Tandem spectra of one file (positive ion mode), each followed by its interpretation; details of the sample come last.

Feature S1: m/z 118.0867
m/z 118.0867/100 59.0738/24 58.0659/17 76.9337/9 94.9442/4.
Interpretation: Tentative composition C5H12NO2+. Eluted at 15.3 min.
Annotated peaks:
- 118.0867 precursor
- 58.0659 C3H8N+ (loss of C2H4O2)

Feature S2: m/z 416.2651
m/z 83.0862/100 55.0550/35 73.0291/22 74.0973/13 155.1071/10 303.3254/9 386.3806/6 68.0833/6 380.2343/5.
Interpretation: Likely formula C21H34O7 ([M+NH4]+, ion C21H38NO7+). Eluted at 11.8 min.
Annotated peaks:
- 155.1071 C9H15O2+
- 83.0862 C6H11+
- 73.0291 C3H5O2+
- 55.0550 C4H7+

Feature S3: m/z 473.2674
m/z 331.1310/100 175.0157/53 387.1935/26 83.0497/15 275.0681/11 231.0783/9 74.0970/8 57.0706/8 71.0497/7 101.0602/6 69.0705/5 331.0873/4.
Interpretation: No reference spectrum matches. No confident formula. Small ions: 101.0602 C5H9O2+, 83.0497 C5H7O+, 74.0970 C4H12N+, 71.0497 C4H7O+, 57.0706 C4H9+. Eluted at 11.4 min.

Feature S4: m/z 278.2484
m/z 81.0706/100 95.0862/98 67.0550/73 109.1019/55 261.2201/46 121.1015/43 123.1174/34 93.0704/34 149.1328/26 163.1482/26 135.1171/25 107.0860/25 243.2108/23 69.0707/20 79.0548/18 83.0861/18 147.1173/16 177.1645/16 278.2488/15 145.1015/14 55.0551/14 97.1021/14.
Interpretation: Probably FA 18:3 amide, C18H31NO, as [M+H]+. Eluted at 11.0 min.
Annotated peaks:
- 278.2488 precursor
- 243.2108 C18H27+ (loss of H2O + NH3)
- 177.1645 C13H21+ (loss of C5H11NO)
- 163.1482 C12H19+ (loss of C6H13NO)
- 149.1328 C11H17+ (loss of C7H15NO)
- 147.1173 C11H15+ (loss of C7H17NO)
- 145.1015 C11H13+ (loss of C7H19NO)
- 135.1171 C10H15+ (loss of C8H17NO)
- 123.1174 C9H15+ (loss of C9H17NO)
- 121.1015 C9H13+ (loss of C9H19NO)
- 109.1019 C8H13+ (loss of C10H19NO)
- 107.0860 C8H11+ (loss of C10H21NO)
- 97.1021 C7H13+ (loss of C11H19NO)
- 95.0862 C7H11+ (loss of C11H21NO)
- 93.0704 C7H9+ (loss of C11H23NO)
- 83.0861 C6H11+ (loss of C12H21NO)
- 81.0706 C6H9+ (loss of C12H23NO)
- 79.0548 C6H7+ (loss of C12H25NO)
- 69.0707 C5H9+
- 67.0550 C5H7+
- 55.0551 C4H7+

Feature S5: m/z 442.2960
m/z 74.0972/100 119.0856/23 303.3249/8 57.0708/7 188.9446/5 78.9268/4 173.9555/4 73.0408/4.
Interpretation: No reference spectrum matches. Tentative formulas, best first: C27H40NO4+ 0.74. The first would be C27H39NO4 as [M+H]+. Assuming C27H40NO4+: assigned ions: 119.0856 C9H11+, 74.0972 C4H12N+, 57.0708 C4H9+. Eluted at 12.0 min.

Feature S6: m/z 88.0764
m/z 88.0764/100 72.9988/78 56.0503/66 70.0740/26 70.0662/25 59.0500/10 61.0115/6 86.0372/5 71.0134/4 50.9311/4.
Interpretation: Likely formula C4H9NO ([M+H]+, ion C4H10NO+). Eluted at 17.2 min.

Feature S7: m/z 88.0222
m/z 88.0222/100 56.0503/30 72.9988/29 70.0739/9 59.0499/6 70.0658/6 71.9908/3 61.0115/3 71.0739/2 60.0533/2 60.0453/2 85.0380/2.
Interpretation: Likely formula C3H5NS ([M+H]+, ion C3H6NS+). Eluted at 18.0 min.
Annotated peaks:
- 88.0222 precursor
- 71.9908 C2H2NS+ (loss of CH4)
- 61.0115 C2H5S+ (loss of HCN)
- 56.0503 C3H6N+ (loss of S)
Ranked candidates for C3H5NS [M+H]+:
- Ethyl isothiocyanate, CCN=C=S 0.16
- other 0.84

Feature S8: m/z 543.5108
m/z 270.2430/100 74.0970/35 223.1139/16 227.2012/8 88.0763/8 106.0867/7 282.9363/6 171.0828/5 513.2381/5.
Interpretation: Likely formula C32H63NO4 ([M+NH4]+, ion C32H67N2O4+). Eluted at 14.3 min.
Annotated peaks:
- 270.2430 C16H32NO2+
- 227.2012 C14H27O2+
- 106.0867 C4H12NO2+
- 88.0763 C4H10NO+
- 74.0970 C4H12N+
Ranked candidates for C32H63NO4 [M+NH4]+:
- CCCCCCCCCCCCCCCC(=O)OCCN(CCO)C(=O)CCCCCCCCCCC (in silico) 0.20
- other 0.80

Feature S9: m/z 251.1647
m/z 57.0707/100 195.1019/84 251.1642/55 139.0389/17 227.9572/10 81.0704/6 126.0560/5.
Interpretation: [M+H]+ of C15H22O3, probably 3,5-Di-Tert-Butyl-4-Hydroxybenzoic Acid, CC(C)(C)c1cc(C(=O)O)cc(C(C)(C)C)c1O. Class: Benzene and substituted derivatives. Eluted at 11.1 min.
Annotated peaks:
- 251.1642 precursor
- 195.1019 C11H15O3+ from *c1cc(C(=O)O)cc(C(C)(C)C)c1O
- 139.0389 C7H7O3+ (loss of C8H16)
- 81.0704 C6H9+ (loss of C9H14O3)
- 57.0707 C4H9+ from *C(C)(C)C
Ranked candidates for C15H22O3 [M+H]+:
- 3,5-Di-Tert-Butyl-4-Hydroxybenzoic Acid, CC(C)(C)c1cc(C(=O)O)cc(C(C)(C)C)c1O 0.70
- other 0.30

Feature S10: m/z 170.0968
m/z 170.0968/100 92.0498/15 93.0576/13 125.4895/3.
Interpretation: Ion formula C12H12N+; adduct and structure open. Eluted at 14.7 min.
Annotated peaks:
- 170.0968 precursor
- 93.0576 C6H7N+•
- 92.0498 C6H6N+ (loss of C6H6)

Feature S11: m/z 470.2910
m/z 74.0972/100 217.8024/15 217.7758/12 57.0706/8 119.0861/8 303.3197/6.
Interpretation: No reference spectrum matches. No confident formula. Small ions: 119.0861 C9H11+, 57.0706 C4H9+. Eluted at 11.8 min.

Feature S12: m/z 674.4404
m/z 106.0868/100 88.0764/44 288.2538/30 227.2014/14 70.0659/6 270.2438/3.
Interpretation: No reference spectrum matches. Tentative formulas, best first: C35H65NO9P+ 0.69. The first would be C35H64NO9P as [M+H]+. Assuming C35H65NO9P+: assigned ions: 288.2538 C16H34NO3+, 227.2014 C14H27O2+, 106.0868 C4H12NO2+, 88.0764 C4H10NO+, 70.0659 C4H8N+. Eluted at 10.9 min.

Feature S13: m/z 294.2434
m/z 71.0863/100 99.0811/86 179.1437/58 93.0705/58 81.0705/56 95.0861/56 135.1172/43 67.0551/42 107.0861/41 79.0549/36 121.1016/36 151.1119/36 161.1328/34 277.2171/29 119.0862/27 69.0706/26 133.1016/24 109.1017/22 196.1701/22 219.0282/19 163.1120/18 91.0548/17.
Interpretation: A weak lead: FA 18:3;O amide, C18H31NO2, [M+H]+. Eluted at 11.3 min.
Annotated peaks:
- 277.2171 C18H29O2+ (loss of NH3)
- 196.1701 C12H22NO+ (loss of C6H10O)
- 179.1437 C12H19O+ (loss of C6H13NO)
- 163.1120 C11H15O+ (loss of C7H17NO)
- 161.1328 C12H17+ (loss of C6H15NO2)
- 151.1119 C10H15O+ (loss of C8H17NO)
- 135.1172 C10H15+ (loss of C8H17NO2)
- 133.1016 C10H13+ (loss of C8H19NO2)
- 121.1016 C9H13+ (loss of C9H19NO2)
- 119.0862 C9H11+ (loss of C9H21NO2)
- 109.1017 C8H13+ (loss of C10H19NO2)
- 107.0861 C8H11+ (loss of C10H21NO2)
- 99.0811 C6H11O+ (loss of C12H21NO)
- 95.0861 C7H11+ (loss of C11H21NO2)
- 93.0705 C7H9+
- 91.0548 C7H7+
- 81.0705 C6H9+
- 79.0549 C6H7+
- 71.0863 C5H11+
- 69.0706 C5H9+
- 67.0551 C5H7+

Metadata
Mass spectrometer: Q Exactive HF
Treatment: CutA protein flow injection
Medium: BG11
Extract: 80% methanol
Run type: medium control
Study: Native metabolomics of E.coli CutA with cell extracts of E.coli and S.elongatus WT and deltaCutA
Tags: CutA, native metabolomics
